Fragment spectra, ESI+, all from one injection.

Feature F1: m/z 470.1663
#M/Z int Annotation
70.065 482
72.081 229
84.081 120
116.071 196
123.044 872 C7H7O2+
139.039 558 C7H7O3+
147.044 193 C9H7O2+
151.039 263 C8H7O3+
163.039 548 C9H7O3+
165.055 351 C9H9O3+
181.050 234 C9H9O4+
205.050 674 C11H9O4+
213.124 1000
247.060 235 C13H11O5+
283.081 175 C13H15O7+
291.086 302 C15H15O6+
301.092 802 C13H17O8+
302.095 133
-> Composition C21H28NO11+; not identified further. Class: Flavonoids. (p = 1.00). Eluted at 2.2 min.

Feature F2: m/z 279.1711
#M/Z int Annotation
86.097 122 C5H12N+
91.890 34
97.065 31
107.085 32
113.940 39
120.081 1000 C8H10N+
121.084 105
132.103 32
141.128 36
144.081 77 C10H10N+
149.024 84 C8H5O3+
161.132 33
216.951 43
225.148 59 C13H21O3+ (loss of C2H2N2)
233.165 35
257.919 34
262.143 33
279.171 47 C15H23N2O3+ (precursor)
-> Tentatively H-Phe-Leu-OH, CC(C)CC(NC(=O)C(N)Cc1ccccc1)C(=O)O or a related isomer (C15H22N2O3, [M+H]+). Class: Carboxylic acids and derivatives. (p = 0.52). Eluted at 3.1 min.

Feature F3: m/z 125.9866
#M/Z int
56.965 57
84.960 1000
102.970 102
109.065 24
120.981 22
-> Reads as calcium adduct ion (CaC3H4NO2+). (p = 0.65). Eluted at 2.4 min.

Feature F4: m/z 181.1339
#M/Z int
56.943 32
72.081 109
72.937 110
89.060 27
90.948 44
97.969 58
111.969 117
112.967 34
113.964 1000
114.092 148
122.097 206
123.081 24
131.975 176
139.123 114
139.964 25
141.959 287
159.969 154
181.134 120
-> Composition C10H17N2O+; not identified further. A better scan would help confirm this. Some main peaks are unassigned, so the spectrum may be mixed. Eluted at 2.8 min.

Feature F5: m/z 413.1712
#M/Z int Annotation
70.065 23
72.081 182 C4H10N+
86.097 20
89.107 205 C4H13N2+
115.087 24
145.029 36
163.039 981 C9H7O3+
164.042 101
234.113 163 C13H16NO3+
235.116 31
251.139 1000 C13H19N2O3+
252.143 123
-> [M+H]+ of C22H24N2O6; best candidate, uncertain: Dicaffeoylputrescine, O=C(C=Cc1ccc(O)c(O)c1)NCCCCNC(=O)C=Cc1ccc(O)c(O)c1. (p = 0.65). Eluted at 3.0 min.
Structure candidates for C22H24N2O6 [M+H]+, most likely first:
- Dicaffeoylputrescine, O=C(C=Cc1ccc(O)c(O)c1)NCCCCNC(=O)C=Cc1ccc(O)c(O)c1, p=0.65
- something else, p=0.35

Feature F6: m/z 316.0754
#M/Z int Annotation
70.065 70 C4H8N+
72.081 189
86.097 72
89.107 77
108.045 1000 C6H6NO+
116.071 102
121.065 76 C8H9O+
150.043 53
152.071 91 C8H10NO2+
165.012 79 C7H5N2OS+
167.028 361 C7H7N2OS+
168.031 51
169.018 426
201.103 75 C12H13N2O+
212.979 89
298.064 77 C15H12N3O2S+ (loss of H2O)
299.103 63
316.075 960 C15H14N3O3S+ (precursor)
-> C15H14N3O3S+; most likely C15H13N3O3S as [M+H]+. No structure assigned. (p = 0.79). Eluted at 2.2 min.

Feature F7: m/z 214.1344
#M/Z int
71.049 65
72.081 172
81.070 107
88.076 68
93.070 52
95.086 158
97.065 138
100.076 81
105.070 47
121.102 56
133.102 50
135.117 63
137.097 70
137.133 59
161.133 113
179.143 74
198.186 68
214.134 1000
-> Best ion formula, uncertain: C13H16N3+. The call may need more than this one scan. Eluted at 3.1 min.

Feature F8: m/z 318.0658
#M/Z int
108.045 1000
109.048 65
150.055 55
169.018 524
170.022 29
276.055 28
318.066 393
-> Low-mass fragments fit 108.045 C6H6NO+. Eluted at 2.2 min.

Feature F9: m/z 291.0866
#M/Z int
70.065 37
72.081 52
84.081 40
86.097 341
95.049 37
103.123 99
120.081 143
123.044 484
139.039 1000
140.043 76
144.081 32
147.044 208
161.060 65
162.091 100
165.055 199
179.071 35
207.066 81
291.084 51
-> Low-mass fragments fit 139.039 C7H7O3+, 123.044 C7H7O2+, 120.081 C8H10N+, 103.123 C5H15N2+, 86.097 C5H12N+, 72.081 C4H10N+. Eluted at 2.1 min.

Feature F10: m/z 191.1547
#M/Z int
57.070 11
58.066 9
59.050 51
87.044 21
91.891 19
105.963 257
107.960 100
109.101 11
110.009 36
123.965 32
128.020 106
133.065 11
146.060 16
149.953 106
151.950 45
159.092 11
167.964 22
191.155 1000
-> Unknown. Eluted at 2.1 min.

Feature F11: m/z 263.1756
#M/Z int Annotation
70.065 84 C4H8N+
72.081 232 C4H10N+
81.070 54 C6H9+
86.097 609 C5H12N+
91.054 211 C7H7+ benzyl/tropylium
99.080 93 C6H11O+
120.081 58 C8H10N+
127.076 95 C7H11O2+
128.107 1000 C7H14NO+
129.110 50
145.134 867 C7H17N2O+
146.137 86
190.123 436 C12H16NO+ (loss of C3H7NO)
191.126 68
204.139 183 C13H18NO+ (loss of C2H5NO)
207.150 294 C12H19N2O+ (loss of C3H4O)
221.165 223 C13H21N2O+ (loss of C2H2O)
263.175 727 C15H23N2O2+ (precursor)
-> [M+H]+ of C15H22N2O2, probably N1-acetyl-N7-phenylacetyl cadaverine, CC(=O)NCCCCCNC(=O)Cc1ccccc1. Class: Benzene and substituted derivatives. (p = 0.71). Eluted at 3.0 min.
Structure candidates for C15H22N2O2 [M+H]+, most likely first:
- N1-acetyl-N7-phenylacetyl cadaverine, CC(=O)NCCCCCNC(=O)Cc1ccccc1, p=0.71
- something else, p=0.29

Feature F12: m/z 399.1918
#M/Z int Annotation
72.081 194 C4H10N+
98.071 44
107.049 66 C7H7O+
110.071 1000
115.087 44 C5H11N2O+
147.044 783 C9H7O2+
148.048 50
163.039 557 C9H7O3+
164.042 56
180.102 64 C10H14NO2+
220.133 306 C13H18NO2+
221.137 60
236.128 227 C13H18NO3+
237.160 833 C13H21N2O2+
238.163 128
253.155 600 C13H21N2O3+
254.158 86
399.192 62 C22H27N2O5+ (precursor)
-> C22H27N2O5+; most likely C22H26N2O5 as [M+H]+. No structure assigned. Class: Cinnamic acids and derivatives. A better scan would help confirm this. (p = 0.85). Eluted at 3.0 min.
Structure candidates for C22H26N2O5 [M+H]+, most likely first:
- O=C(C=Cc1ccc(O)cc1)NCCCCNC(=O)CCc1ccc(O)c(O)c1 (in silico), p=0.14
- something else, p=0.86

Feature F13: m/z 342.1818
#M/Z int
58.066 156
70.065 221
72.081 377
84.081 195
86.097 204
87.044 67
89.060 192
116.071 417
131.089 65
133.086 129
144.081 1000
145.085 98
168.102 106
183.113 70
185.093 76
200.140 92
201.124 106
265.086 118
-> Low-mass fragments fit 144.081 C10H10N+, 133.086 C6H13O3+, 116.071 C5H10NO2+, 89.060 C4H9O2+, 87.044 C4H7O2+, 86.097 C5H12N+, 84.081 C5H10N+, 72.081 C4H10N+, 70.065 C4H8N+, 58.066 C3H8N+. Eluted at 2.0 min.

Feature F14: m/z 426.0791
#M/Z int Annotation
70.065 212 C4H8N+
72.081 66 C4H10N+
84.081 163 C5H10N+
86.097 120 C5H12N+
91.892 69
120.081 77 C8H10N+
136.076 81 C8H10NO+
149.071 90 C8H9N2O+
156.077 67 C6H10N3O2+
161.071 289 C9H9N2O+
179.028 157 C8H7N2OS+
180.048 68 C9H10NOS+
295.131 82 C14H19N2O5+
304.117 1000
305.125 161
328.112 709 C17H18N3O2S+ (loss of H2O4S)
329.115 171
344.365 74
-> C17H20N3O6S2+; most likely C17H19N3O6S2 as [M+H]+. No structure assigned. Class: Benzimidazoles. A better scan would help confirm this. (p = 0.88). Eluted at 2.8 min.

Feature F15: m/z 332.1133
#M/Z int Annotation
84.081 123 C5H10N+
91.892 40
135.081 39
141.066 142
146.027 117
180.102 57 C10H14NO2+
199.097 44
218.081 59 C12H12NO3+
219.113 44
246.113 67 C14H16NO3+ (loss of C3H2O3)
268.060 73 C15H10NO4+ (loss of C2H8O2)
272.092 101 C15H14NO4+ (loss of C2H4O2)
286.071 80 C15H12NO5+ (loss of C2H6O)
291.134 87
296.091 52 C17H14NO4+ (loss of 2 H2O)
314.102 1000 C17H16NO5+ (loss of H2O)
315.105 148
332.112 187 C17H18NO6+ (precursor)
-> C17H18NO6+; most likely C17H17NO6 as [M+H]+. No structure assigned. (p = 0.89). Eluted at 2.9 min.

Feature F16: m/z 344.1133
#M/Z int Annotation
84.081 21
86.097 28
89.060 73 C4H9O2+
122.060 28
133.086 28
136.076 22
145.029 69 C9H5O2+
147.044 346 C9H7O2+
148.048 28
163.039 1000 C9H7O3+
164.042 91
180.102 101 C10H14NO2+
182.082 25
200.108 29
222.124 21
301.155 41
-> C18H18NO6+; most likely C18H17NO6 as [M+H]+. No structure assigned. (p = 0.72). Eluted at 2.8 min.
Structure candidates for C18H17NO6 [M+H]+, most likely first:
- O=C(C=Cc1ccc(O)c(O)c1)NC(Cc1ccc(O)cc1)C(=O)O, p=0.35
- something else, p=0.65

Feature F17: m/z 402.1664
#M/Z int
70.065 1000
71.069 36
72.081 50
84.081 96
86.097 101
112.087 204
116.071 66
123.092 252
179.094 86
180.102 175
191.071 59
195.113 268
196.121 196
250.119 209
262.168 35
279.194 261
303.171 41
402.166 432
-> Tentative formulas, best first: C20H24N3O6+ 0.64. Top candidate: [M+H]+ of C20H23N3O6. If C20H24N3O6+: fragment formulas: 303.171 C17H23N2O3+, 250.119 C12H16N3O3+, 195.113 C10H15N2O2+, 191.071 C11H11O3+, 180.102 C10H14NO2+, 123.092 C7H11N2+, 116.071 C5H10NO2+, 112.087 C5H10N3+, 86.097 C5H12N+, 84.081 C5H10N+, 72.081 C4H10N+, 70.065 C4H8N+. Eluted at 2.5 min.

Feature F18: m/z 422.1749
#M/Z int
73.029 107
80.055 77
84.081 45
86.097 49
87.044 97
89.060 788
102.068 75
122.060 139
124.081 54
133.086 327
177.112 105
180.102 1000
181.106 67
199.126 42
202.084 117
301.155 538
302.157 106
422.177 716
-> Tentative formulas, best first: C20H28N3O5S+ 0.72. Top candidate: [M+H]+ of C20H27N3O5S. If C20H28N3O5S+: assigned ions: 301.155 C17H21N2O3+, 199.126 C10H19N2S+, 180.102 C10H14NO2+, 122.060 C7H8NO+, 87.044 C4H7O2+, 86.097 C5H12N+, 84.081 C5H10N+, 73.029 C3H5O2+. Eluted at 3.0 min.

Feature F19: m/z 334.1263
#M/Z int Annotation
70.066 134 C4H8N+
81.070 133 C6H9+
91.054 145 C7H7+
109.065 115 C7H9O+
116.071 238 C5H10NO2+
120.081 200 C8H10N+
124.076 547 C7H10NO+
126.092 122 C7H12NO+
141.066 1000
142.070 149
144.081 151 C10H10N+
151.076 117 C9H11O2+
164.070 703 C9H10NO2+
166.033 124
182.082 504 C9H12NO3+
257.129 155
267.055 137
334.126 779 C15H21NNaO6+ (precursor)
-> Best ion formula, uncertain: C15H21NNaO6+. A better scan would help confirm this. (p = 0.70). Eluted at 3.0 min.
Structure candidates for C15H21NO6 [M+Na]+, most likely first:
- Domoic acid, CC(=CC=CC(C)C(=O)O)C1CNC(C(=O)O)C1CC(=O)O, p=0.23
- something else, p=0.77

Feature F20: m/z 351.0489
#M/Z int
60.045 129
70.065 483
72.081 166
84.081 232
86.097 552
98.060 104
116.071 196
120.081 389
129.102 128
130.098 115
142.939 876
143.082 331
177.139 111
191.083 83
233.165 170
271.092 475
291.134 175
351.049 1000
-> Precursor loses SO3 to 271.092. Low-mass fragments fit 143.082 C6H11N2O2+, 129.102 C6H13N2O+, 120.081 C8H10N+, 116.071 C5H10NO2+, 98.060 C5H8NO+, 86.097 C5H12N+, 84.081 C5H10N+, 72.081 C4H10N+, 70.065 C4H8N+, 60.045 C2H6NO+. Eluted at 2.3 min.

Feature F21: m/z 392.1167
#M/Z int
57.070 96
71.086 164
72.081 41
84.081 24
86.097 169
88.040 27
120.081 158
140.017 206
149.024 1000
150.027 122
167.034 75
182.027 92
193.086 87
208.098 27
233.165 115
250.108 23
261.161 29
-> Low-mass fragments fit 120.081 C8H10N+, 86.097 C5H12N+, 71.086 C5H11+, 57.070 C4H9+. Tentative formulas, best first: C19H22NO6S+ 0.32. Eluted at 3.1 min.

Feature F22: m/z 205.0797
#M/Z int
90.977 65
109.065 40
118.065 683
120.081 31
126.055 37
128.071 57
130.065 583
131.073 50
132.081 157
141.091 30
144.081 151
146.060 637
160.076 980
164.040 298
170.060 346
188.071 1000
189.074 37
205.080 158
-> Best ion formula, uncertain: C11H13N2S+. The call may need more than this one scan. Some main peaks are unassigned, so the spectrum may be mixed. Eluted at 2.8 min.

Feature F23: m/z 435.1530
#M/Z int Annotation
70.065 20 C4H8N+
84.081 22 C5H10N+
86.096 18 C5H12N+
87.044 15 C4H7O2+
89.060 58
91.891 13
99.044 14 C5H7O2+
114.092 16 C6H12NO+
116.071 15 C5H10NO2+
124.076 26 C7H10NO+
131.118 37 C6H15N2O+
132.121 24
133.086 20
180.102 106 C10H14NO2+
181.106 65
303.170 23
304.174 42
435.153 1000 C22H24N2NaO6+ (precursor)
-> [M+Na]+ of C22H24N2O6; best candidate, uncertain: Dicaffeoylputrescine, O=C(C=Cc1ccc(O)c(O)c1)NCCCCNC(=O)C=Cc1ccc(O)c(O)c1. Class: Cinnamic acids and derivatives. Another ion of the same compound would help confirm this. (p = 0.59). Eluted at 3.0 min.

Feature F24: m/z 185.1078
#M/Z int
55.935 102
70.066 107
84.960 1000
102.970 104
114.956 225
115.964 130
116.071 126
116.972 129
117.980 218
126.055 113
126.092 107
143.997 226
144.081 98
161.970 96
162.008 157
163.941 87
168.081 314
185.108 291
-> Best ion formula, uncertain: C12H13N2+. The call may need more than this one scan. Some main peaks are unassigned, so the spectrum may be mixed. Eluted at 2.4 min.

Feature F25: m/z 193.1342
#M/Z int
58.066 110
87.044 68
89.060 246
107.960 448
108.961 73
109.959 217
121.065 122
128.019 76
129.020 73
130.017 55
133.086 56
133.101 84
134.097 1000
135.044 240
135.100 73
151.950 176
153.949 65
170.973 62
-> C11H17N2O+; most likely C11H16N2O as [M+H]+. No structure assigned. Eluted at 2.4 min.

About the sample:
Sample origin: Homo sapiens
MS platform: Q Exactive
Preparation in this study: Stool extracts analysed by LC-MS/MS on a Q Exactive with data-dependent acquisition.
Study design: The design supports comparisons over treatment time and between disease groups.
Sample: material: feces; clinical group: Crohn's disease; time: week 2
Data set: Untargeted Metabolomics Samples UCSD
